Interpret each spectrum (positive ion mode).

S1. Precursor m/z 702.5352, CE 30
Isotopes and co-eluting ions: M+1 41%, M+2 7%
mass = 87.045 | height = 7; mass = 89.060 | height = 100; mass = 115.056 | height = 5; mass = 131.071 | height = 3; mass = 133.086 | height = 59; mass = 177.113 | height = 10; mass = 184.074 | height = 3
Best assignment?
Best ion formula, uncertain: C35H76NO12+. Estimated probability 0.58. tR 17.7 min.
Peaks:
  87.045: C4H7O2+
  89.060: C4H9O2+
  133.086: C6H13O3+
  177.113: C8H17O4+
Ranked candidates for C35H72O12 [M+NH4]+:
  CCCCCCCCCCCCCOCCOCCOCCOCCOCCOCCOCCOCCOCCOCCOCCO 0.41
  not listed 0.59

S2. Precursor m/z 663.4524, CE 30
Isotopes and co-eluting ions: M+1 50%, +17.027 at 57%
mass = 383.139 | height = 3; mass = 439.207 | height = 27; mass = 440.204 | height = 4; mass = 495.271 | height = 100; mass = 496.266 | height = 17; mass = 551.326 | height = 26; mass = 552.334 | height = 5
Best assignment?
Best ion formula, uncertain: C42H64O4P+. This ion alone may not settle the call. Much of the strong signal is not assigned to this ion. tR 17.8 min.

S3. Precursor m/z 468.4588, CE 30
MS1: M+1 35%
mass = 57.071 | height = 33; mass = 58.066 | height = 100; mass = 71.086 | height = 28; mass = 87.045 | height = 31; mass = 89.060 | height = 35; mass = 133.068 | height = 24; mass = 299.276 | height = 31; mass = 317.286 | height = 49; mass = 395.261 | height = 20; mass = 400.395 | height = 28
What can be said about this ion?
Small ions: 89.060 C4H9O2+, 71.086 C5H11+. Possible markers: 89.060 (polyethylene glycol unit). tR 17.8 min.

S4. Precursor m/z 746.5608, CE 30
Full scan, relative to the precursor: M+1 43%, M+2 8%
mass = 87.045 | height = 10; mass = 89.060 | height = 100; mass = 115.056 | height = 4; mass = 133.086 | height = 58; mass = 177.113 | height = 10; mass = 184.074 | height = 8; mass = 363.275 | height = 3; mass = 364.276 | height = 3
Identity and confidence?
Best ion formula, uncertain: C37H80NO13+. Estimated probability 0.66. tR 17.8 min.
Peaks:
  87.045: C4H7O2+
  89.060: C4H9O2+
  133.086: C6H13O3+
  177.113: C8H17O4+
Ranked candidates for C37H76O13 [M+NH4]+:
  CCCCCCCCCCCCCOCCOCCOCCOCCOCCOCCOCCOCCOCCOCCOCCOCCO 0.16
  CCCCCCCCCCCC(C)OCCOCCOCCOCCOCCOCCOCCOCCOCCOCCOCCOCCO (in silico) 0.06
  not listed 0.78

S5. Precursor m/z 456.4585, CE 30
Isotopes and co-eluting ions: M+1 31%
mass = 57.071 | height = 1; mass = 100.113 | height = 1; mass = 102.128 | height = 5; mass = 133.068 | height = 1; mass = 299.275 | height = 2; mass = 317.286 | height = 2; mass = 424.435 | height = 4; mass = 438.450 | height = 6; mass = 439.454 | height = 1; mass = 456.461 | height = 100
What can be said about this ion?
Losses from the precursor: H2O to 438.450, CH4O to 424.435. Small ions: 102.128 C6H16N+, 100.113 C6H14N+. tR 17.8 min.

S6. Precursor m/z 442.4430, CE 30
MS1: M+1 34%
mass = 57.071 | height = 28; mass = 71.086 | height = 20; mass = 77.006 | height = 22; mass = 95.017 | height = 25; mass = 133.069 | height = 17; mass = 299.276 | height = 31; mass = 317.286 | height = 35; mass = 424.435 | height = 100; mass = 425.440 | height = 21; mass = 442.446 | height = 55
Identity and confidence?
Losses from the precursor: H2O to 424.435. Small ions: 71.086 C5H11+. tR 17.8 min.

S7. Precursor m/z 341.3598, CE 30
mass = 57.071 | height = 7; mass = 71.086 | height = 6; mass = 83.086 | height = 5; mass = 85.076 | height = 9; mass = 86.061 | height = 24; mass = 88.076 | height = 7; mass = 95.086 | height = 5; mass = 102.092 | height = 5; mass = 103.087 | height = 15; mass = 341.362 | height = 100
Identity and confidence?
Small ions: 103.087 C4H11N2O+, 102.092 C5H12NO+, 95.086 C7H11+, 88.076 C4H10NO+, 86.061 C4H8NO+, 85.076 C4H9N2+, 83.086 C6H11+, 71.086 C5H11+. tR 17.8 min.

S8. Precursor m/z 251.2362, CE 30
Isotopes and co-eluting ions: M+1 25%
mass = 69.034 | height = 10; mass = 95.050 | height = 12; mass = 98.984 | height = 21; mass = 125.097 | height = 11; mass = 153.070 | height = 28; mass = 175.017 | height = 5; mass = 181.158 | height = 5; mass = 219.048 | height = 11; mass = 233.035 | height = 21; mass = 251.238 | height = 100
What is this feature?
Small ions: 125.097 C8H13O+, 69.034 C4H5O+. tR 17.8 min.

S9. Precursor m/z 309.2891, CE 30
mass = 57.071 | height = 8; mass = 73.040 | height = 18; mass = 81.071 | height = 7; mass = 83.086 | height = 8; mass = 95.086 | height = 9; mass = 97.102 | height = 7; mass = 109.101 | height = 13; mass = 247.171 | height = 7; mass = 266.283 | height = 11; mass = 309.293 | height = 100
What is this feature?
[M+H]+ of C19H36N2O; a weak lead is [(9Z,12Z)-octadeca-9,12-dienyl]urea, CCCCCC=CCC=CCCCCCCCCNC(N)=O or something close to it. Estimated probability 0.59. tR 17.8 min.
Peaks:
  57.071: C4H9+
  73.040: C2H5N2O+
  81.071: C6H9+
  83.086: C6H11+
  95.086: C7H11+
  97.102: C7H13+
  109.101: C8H13+
  309.293: C19H37N2O+ precursor
Ranked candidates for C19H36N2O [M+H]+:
  [(9Z,12Z)-octadeca-9,12-dienyl]urea, CCCCCC=CCC=CCCCCCCCCNC(N)=O 0.59
  not listed 0.41

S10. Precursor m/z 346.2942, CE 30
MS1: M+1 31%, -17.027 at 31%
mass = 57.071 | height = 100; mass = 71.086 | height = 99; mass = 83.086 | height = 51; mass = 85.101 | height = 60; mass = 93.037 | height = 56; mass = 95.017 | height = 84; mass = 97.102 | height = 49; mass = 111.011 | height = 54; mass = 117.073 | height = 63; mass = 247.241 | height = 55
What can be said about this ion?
Small ions: 97.102 C7H13+, 85.101 C6H13+, 83.086 C6H11+. tR 17.8 min.

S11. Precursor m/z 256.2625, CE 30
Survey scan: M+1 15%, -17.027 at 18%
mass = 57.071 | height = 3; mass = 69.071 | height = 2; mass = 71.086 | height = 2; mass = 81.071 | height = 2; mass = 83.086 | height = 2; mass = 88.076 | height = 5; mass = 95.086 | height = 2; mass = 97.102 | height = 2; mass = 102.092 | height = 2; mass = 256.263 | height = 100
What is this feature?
[M+H]+ of C16H33NO; a weak lead is Palmitamide, CCCCCCCCCCCCCCCC(N)=O or something close to it. Estimated probability 0.53. tR 17.8 min.
Peaks:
  57.071: C4H9+
  69.071: C5H9+
  71.086: C5H11+
  81.071: C6H9+
  83.086: C6H11+
  88.076: C4H10NO+
  95.086: C7H11+
  97.102: C7H13+
  102.092: C5H12NO+
  256.263: C16H34NO+ precursor
Ranked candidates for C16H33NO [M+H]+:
  Palmitamide, CCCCCCCCCCCCCCCC(N)=O 0.53
  not listed 0.47

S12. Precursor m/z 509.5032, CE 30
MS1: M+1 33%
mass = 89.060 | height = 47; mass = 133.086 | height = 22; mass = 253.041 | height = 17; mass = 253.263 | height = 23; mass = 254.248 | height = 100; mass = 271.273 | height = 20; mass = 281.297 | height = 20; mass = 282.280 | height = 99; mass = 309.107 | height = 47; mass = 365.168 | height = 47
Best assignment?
[M+H]+ of C32H64N2O2; probably N-[2-(tetradecanoylamino)ethyl]hexadecanamide, CCCCCCCCCCCCCCCC(=O)NCCNC(=O)CCCCCCCCCCCCC or a near isomer. Estimated probability 0.72. tR 17.8 min.
Peaks:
  254.248: C16H32NO+
  282.280: C18H36NO+
Ranked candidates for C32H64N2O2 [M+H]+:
  N-[2-(tetradecanoylamino)ethyl]hexadecanamide, CCCCCCCCCCCCCCCC(=O)NCCNC(=O)CCCCCCCCCCCCC 0.72
  not listed 0.28

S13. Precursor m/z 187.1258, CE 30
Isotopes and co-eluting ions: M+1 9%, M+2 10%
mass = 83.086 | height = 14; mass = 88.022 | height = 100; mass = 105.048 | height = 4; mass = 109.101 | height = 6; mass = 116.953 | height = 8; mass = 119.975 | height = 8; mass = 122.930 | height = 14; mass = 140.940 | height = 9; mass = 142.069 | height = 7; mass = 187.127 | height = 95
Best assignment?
Tentatively 3-cyclohexyl-1,1-dimethylthiourea, CN(C)C(=S)NC1CCCCC1 (C9H18N2S, [M+H]+). Estimated probability 0.62. tR 17.9 min.
Peaks:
  83.086: C6H11+
  88.022: C3H6NS+
  105.048: C3H9N2S+
  109.101: C8H13+
  142.069: C7H12NS+
  187.127: C9H19N2S+ precursor
Ranked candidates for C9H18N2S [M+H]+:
  3-cyclohexyl-1,1-dimethylthiourea, CN(C)C(=S)NC1CCCCC1 0.62
  not listed 0.38

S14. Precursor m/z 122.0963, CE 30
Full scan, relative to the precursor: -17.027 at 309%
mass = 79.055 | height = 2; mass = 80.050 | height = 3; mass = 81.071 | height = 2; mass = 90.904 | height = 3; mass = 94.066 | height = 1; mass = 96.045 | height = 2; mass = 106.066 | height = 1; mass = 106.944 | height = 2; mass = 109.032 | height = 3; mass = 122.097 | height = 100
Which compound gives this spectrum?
Ion formula C8H12N+; adduct and structure open. This scan alone may not settle the call. tR 17.9 min.

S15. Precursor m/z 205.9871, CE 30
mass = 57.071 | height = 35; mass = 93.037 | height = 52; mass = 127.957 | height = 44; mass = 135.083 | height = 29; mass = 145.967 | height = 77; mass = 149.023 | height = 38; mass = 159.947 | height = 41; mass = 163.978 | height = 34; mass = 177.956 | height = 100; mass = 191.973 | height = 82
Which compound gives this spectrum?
Likely inorganic or metal-containing ion. Estimated probability 0.80. tR 17.9 min.

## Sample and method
Source: Homo sapiens
Acquired on: Agilent 6545 QTOF
Material: breast cancer cells
Strain: MDA-MB-231
Genotype: KDM2B knockdown (shKDM2B)
Extract: 80% methanol
Run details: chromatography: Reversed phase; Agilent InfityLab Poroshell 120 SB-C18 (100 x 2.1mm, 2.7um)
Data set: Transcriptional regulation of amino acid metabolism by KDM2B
